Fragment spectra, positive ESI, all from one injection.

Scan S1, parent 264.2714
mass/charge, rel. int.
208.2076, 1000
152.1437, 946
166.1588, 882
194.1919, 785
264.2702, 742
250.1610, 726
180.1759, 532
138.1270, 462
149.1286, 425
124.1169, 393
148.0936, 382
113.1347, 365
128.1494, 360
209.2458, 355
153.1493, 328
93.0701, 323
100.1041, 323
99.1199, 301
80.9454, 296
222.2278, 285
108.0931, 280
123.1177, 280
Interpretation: Precursor loses C4H8 to 208.2076. Small ions: 123.1177 C9H15+. Tentative formulas, best first: C18H34N+ (score 0.44, explains 46%). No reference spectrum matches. RT = 433 s

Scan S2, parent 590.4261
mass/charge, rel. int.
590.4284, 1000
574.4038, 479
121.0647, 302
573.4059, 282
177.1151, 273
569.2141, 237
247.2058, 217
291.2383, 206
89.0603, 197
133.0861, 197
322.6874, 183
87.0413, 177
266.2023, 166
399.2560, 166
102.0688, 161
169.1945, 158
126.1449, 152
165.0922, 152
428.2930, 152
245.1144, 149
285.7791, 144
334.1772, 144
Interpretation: Tentative composition C31H60NO9+. RT = 396 s

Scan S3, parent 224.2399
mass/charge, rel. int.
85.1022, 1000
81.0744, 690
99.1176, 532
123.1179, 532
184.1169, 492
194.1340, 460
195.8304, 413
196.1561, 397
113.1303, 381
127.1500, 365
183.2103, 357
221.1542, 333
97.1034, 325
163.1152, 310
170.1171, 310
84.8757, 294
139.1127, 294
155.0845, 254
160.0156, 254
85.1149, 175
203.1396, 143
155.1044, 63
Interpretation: Small ions: 123.1179 C9H15+, 99.1176 C7H15+, 85.1022 C6H13+. No formula scored well. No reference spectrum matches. RT = 422 s

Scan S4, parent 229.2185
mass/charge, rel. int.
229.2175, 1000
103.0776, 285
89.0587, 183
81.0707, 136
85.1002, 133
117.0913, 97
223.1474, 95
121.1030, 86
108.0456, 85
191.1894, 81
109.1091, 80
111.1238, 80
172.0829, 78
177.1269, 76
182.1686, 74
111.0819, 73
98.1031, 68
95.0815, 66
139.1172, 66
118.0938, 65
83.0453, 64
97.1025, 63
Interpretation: Tentative composition C14H29O2+. This scan alone may not settle the call. RT = 431 s

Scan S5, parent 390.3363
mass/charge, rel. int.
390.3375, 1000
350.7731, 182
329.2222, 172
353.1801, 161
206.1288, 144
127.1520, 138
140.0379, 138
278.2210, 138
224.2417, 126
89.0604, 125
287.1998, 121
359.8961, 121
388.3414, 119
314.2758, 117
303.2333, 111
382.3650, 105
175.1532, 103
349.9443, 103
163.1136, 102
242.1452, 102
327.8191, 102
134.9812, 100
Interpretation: Tentative composition C23H45NNaO2+. Another ion of the same compound would help confirm this. RT = 449 s

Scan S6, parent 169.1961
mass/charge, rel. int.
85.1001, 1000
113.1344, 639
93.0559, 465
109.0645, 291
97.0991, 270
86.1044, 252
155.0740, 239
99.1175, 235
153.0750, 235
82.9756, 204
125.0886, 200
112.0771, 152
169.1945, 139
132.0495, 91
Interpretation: Tentative composition C12H25+. Much of the strong signal is not assigned to this ion. RT = 401 s

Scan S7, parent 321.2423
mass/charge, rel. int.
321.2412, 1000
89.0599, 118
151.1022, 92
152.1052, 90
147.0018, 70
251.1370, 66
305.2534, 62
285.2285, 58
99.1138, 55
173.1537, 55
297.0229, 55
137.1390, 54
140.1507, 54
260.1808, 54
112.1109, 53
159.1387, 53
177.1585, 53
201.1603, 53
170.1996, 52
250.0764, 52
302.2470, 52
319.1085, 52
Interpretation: Tentative composition C18H34NaO3+. Another ion of the same compound would help confirm this. RT = 412 s

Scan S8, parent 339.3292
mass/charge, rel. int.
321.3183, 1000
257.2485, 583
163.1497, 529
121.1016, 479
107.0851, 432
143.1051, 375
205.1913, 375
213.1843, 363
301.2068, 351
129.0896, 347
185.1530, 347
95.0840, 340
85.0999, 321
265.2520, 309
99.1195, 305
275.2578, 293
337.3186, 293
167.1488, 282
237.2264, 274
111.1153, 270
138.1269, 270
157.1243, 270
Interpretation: Precursor loses H2O to 321.3183. Small ions: 121.1016 C9H13+. No formula scored well. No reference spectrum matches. RT = 467 s

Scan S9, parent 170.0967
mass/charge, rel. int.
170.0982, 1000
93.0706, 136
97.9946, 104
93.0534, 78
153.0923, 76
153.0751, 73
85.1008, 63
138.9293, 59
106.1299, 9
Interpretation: Tentative composition C12H12N+. This scan alone may not settle the call. RT = 414 s

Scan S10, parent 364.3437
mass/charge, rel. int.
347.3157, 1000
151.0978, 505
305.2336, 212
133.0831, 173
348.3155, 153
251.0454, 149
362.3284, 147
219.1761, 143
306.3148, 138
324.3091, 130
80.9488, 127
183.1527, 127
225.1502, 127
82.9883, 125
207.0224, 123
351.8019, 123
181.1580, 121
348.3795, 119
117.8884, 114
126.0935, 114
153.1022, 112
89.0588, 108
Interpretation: Tentative composition C20H46NO4+. The call may need more than this one scan. RT = 454 s

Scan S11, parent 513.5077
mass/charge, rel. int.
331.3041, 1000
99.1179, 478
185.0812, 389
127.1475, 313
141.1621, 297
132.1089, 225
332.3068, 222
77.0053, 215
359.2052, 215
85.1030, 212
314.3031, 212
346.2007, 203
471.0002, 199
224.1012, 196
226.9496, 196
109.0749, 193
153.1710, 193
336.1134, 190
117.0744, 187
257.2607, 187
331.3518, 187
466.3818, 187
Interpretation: Small ions: 127.1475 C9H19+, 99.1179 C7H15+. No formula scored well. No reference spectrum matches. RT = 419 s

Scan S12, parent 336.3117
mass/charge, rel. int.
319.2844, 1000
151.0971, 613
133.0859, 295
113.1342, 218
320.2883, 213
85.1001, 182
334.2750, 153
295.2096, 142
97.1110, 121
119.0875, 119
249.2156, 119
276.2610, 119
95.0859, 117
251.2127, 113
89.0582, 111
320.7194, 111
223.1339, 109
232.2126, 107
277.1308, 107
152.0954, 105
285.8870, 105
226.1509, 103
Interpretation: Precursor loses NH3 to 319.2844. Small ions: 113.1342 C8H17+, 95.0859 C7H11+, 85.1001 C6H13+. No formula scored well. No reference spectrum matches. RT = 413 s

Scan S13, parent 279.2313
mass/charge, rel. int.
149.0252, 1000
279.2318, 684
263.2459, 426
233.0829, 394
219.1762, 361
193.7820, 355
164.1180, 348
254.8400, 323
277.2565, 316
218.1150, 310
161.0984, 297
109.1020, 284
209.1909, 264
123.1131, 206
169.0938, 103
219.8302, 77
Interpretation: Composition C16H32NaO2+; not identified further. Another ion of the same compound would help confirm this. Much of the strong signal is not assigned to this ion. RT = 470 s

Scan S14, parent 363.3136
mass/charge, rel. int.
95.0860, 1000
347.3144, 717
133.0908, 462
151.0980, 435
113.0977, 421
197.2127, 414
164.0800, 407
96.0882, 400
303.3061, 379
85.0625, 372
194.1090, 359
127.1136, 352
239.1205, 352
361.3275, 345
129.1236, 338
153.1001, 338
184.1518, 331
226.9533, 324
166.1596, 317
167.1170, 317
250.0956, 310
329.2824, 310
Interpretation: Small ions: 166.1596 C11H20N+, 113.0977 C7H13O+, 95.0860 C7H11+. No formula scored well. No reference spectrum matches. RT = 458 s

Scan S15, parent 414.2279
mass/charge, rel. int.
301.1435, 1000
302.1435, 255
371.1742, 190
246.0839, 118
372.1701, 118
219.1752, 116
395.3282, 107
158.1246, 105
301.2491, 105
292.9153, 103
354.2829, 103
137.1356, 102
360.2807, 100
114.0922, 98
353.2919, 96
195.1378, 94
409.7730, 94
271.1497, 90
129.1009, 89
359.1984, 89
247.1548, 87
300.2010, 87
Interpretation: Tentative composition C24H32NO5+. RT = 393 s.
Assigned peaks: 114.0922 C6H12NO+; 195.1378 C12H19O2+; 219.1752 C15H23O+; 247.1548 C12H23O5+; 271.1497 C21H19+; 301.1435 C18H21O4+

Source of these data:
MS platform: maXis
Method: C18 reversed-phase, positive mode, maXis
Run type: blank
Study: Skin of the Hadza - C18-LC-MS/MS Positive Polarity
